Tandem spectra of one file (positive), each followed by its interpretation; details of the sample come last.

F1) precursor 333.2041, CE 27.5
315.231|100%
297.221|99%
119.086|95% "C9H11+"
187.148|62% "C14H19+"
133.101|60% "C10H13+"
173.132|43% "C13H17+"
105.070|33% "C8H9+"
145.101|32% "C11H13+"
95.086|28% "C7H11+"
81.070|26% "C6H9+"
131.085|23% "C10H11+"
107.086|20% "C8H11+"
159.117|16% "C12H15+"
123.080|16% "C8H11O+"
Annotation: Ion formula probably C20H29O4+.

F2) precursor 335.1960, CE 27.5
120.081|100% "C8H10N+"
86.097|42% "C5H12N+"
180.102|27% "C10H14NO2+"
128.107|11% "C7H14NO+"
121.065|5% "C8H9O+"
Annotation: [M+H]+ of C18H26N2O4; a weak lead is COC(=O)C(Cc1ccccc1)NC(=O)C(CC(C)C)NC(C)=O or something close to it. Class: Carboxylic acids and derivatives.
Possible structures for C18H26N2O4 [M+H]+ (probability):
63% COC(=O)C(Cc1ccccc1)NC(=O)C(CC(C)C)NC(C)=O
37% not listed

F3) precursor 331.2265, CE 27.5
269.189|100% "C19H25O+"
331.226|90% "precursor"
211.148|86% "C16H19+"
133.101|80% "C10H13+"
313.216|47% "C21H29O2+"
255.174|38% "C18H23O+"
97.065|33% "C6H9O+"
105.070|32% "C8H9+"
173.096|31% "C12H13O+"
83.050|30% "C5H7O+"
145.101|28% "C11H13+"
295.205|26% "C21H27O+"
237.163|26% "C18H21+"
143.086|25% "C11H11+"
Annotation: Likely formula C21H30O3 ([M+H]+, ion C21H31O3+).

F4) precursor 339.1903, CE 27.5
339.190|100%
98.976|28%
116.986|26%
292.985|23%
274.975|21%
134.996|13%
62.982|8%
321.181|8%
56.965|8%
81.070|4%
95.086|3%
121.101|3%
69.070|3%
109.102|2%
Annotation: Neutral losses: H2O to 321.181. Fragments with one fitting formula: 121.101 C9H13+, 109.102 C8H13+, 95.086 C7H11+, 81.070 C6H9+, 69.070 C5H9+.

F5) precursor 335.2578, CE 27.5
67.055|100% "C5H7+"
335.257|91% "precursor"
81.070|84% "C6H9+"
95.086|66% "C7H11+"
93.070|57% "C7H9+"
79.055|57% "C6H7+"
55.055|39% "C4H7+"
57.034|34% "C3H5O+"
69.071|27% "C5H9+"
91.055|25% "C7H7+"
109.101|21% "C8H13+"
107.086|20% "C8H11+"
121.101|17% "C9H13+"
105.070|13% "C8H9+"
Annotation: Tentatively the lipid MG 18:3 (C21H36O4, [M+H-H2O]+).

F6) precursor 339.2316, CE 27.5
339.231|100% "precursor"
98.976|47%
116.986|40%
279.210|39% "C21H27+"
274.974|30%
105.070|28% "C8H9+"
292.984|28%
93.070|25% "C7H9+"
81.070|23% "C6H9+"
107.086|23% "C8H11+"
95.086|23% "C7H11+"
131.085|20% "C10H11+"
145.101|20% "C11H13+"
134.996|20%
Annotation: Ion formula probably C23H31O2+.
Possible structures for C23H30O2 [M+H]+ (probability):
9% C#CC1=CCC2C3CC=C4CC(OC(C)=O)CCC4(C)C3CCC12C
6% CC12CCC(O)CC1=CCC1C2CCC2(C)C(c3ccoc3)=CCC12
85% not listed

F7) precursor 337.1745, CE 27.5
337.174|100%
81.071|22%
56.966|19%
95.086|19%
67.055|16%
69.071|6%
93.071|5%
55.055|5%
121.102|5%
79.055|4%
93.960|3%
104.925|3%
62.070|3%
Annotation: Fragments with one fitting formula: 95.086 C7H11+, 79.055 C6H7+.

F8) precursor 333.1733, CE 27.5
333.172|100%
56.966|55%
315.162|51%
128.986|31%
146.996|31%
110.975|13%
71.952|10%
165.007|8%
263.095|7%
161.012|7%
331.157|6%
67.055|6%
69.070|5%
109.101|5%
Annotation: Probably not a sample metabolite as such: calcium adduct ion, CaC18H29O3+.

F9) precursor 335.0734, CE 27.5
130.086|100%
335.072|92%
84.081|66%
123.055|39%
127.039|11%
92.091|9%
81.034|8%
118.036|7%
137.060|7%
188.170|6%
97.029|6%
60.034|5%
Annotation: Fragments with one fitting formula: 130.086 C6H12NO2+, 127.039 C6H7O3+, 123.055 C6H7N2O+, 84.081 C5H10N+, 81.034 C5H5O+. Possible markers: 84.081 (lysine or pipecolate immonium).

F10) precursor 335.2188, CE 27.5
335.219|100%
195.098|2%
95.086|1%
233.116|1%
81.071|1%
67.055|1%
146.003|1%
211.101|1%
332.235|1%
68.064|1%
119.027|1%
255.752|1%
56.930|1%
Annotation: Ion formula probably C18H32NaO4+.

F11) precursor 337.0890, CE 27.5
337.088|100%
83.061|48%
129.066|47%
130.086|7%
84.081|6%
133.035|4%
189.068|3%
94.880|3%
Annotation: Fragments with one fitting formula: 130.086 C6H12NO2+, 129.066 C5H9N2O2+, 84.081 C5H10N+, 83.061 C4H7N2+. Ranked ion formulas (unconfirmed): C12H13N6O6+ 0.12.

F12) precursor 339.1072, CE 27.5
177.054|100% "C10H9O3+"
145.028|95% "C9H5O2+"
117.034|44% "C8H5O+"
149.060|17% "C9H9O2+"
81.034|14% "C5H5O+"
89.039|13% "C7H5+"
321.096|10% "C16H17O7+"
69.034|6% "C4H5O+"
134.036|4%
85.029|4% "C4H5O2+"
Annotation: [M+H-H2O]+ of C16H20O9; a weak lead is HY-N2723, COc1cc(C=CC(=O)OCC2OC(O)C(O)C(O)C2O)ccc1O or something close to it. Class: Cinnamic acids and derivatives.
Possible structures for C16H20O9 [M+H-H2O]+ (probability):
19% HY-N2723, COc1cc(C=CC(=O)OCC2OC(O)C(O)C(O)C2O)ccc1O
14% Feruloyl Hexoside, COc1cc(C=CC(=O)OC2OC(CO)C(O)C(O)C2O)ccc1O
67% not listed

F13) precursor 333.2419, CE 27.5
297.220|100%
315.231|65% "C21H31O2+"
279.210|51% "C21H27+"
93.070|44% "C7H9+"
107.086|35% "C8H11+"
159.117|33% "C12H15+"
145.101|32% "C11H13+"
105.070|32% "C8H9+"
147.117|30% "C11H15+"
79.055|29% "C6H7+"
119.085|29% "C9H11+"
81.070|29% "C6H9+"
161.132|28% "C12H17+"
91.055|25% "C7H7+"
Annotation: Likely formula C21H32O3 ([M+H]+, ion C21H33O3+). Class: Steroids and steroid derivatives.
Possible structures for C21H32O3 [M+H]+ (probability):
6% CC(=O)C1=CCC2C3CCC4CC(O)CCC4(C)C3C(O)CC12C
5% CC(=O)C1=CC(O)C2C3CCC4CC(O)CCC4(C)C3CCC12C
4% CC(=O)C1=CCC2C3CC(O)C4CC(O)CCC4(C)C3CCC12C
4% CC(=O)C1=CCC2C3C(O)CC4CC(O)CCC4(C)C3CCC12C
4% CC(=O)C1CCC2C3CCC4CC(O)CCC4(C)C3C3OC3C12C
77% not listed

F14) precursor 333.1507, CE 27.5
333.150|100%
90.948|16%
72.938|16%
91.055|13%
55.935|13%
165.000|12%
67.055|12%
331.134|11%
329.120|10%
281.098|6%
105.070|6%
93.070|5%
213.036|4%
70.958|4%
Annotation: Probably not a sample metabolite as such: iron adduct ion, FeC18H29O2+.

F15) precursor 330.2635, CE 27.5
67.055|100% "C5H7+"
109.101|93% "C8H13+"
173.117|55% "C9H17O3+"
81.070|41% "C6H9+"
313.237|17% "C18H33O4+"
55.055|12% "C4H7+"
95.086|11% "C7H11+"
83.086|9% "C6H11+"
123.117|8% "C9H15+"
155.106|7% "C9H15O2+"
59.050|7% "C3H7O+"
91.055|7% "C7H7+"
119.086|7% "C9H11+"
57.071|5% "C4H9+"
Annotation: Likely formula C18H32O4 ([M+NH4]+, ion C18H36NO4+).

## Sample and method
Study organism: Crataegus pinnatifida
Instrument: Q Exactive
Project: Reference metabolome of Crataegus pinnatifida, several tissues, redundant spectra removed
